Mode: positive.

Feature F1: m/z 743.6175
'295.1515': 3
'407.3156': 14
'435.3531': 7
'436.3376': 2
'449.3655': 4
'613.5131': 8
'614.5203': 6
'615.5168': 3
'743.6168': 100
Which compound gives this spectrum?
Best ion formula, uncertain: C45H84NaO6+. A better scan would help confirm this. Observed at 10.0 min.

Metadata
Mass spectrometer: maXis
Preparation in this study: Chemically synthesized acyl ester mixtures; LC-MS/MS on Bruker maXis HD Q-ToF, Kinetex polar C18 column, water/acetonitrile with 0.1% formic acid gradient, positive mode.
Sample metadata: run type: standard; method: LC-MS/MS, maXis Q-ToF, positive mode; material: synthetic acyl ester mixture with fatty acid C7:0
Title: Synthetic mixtures of acyl esters
Repository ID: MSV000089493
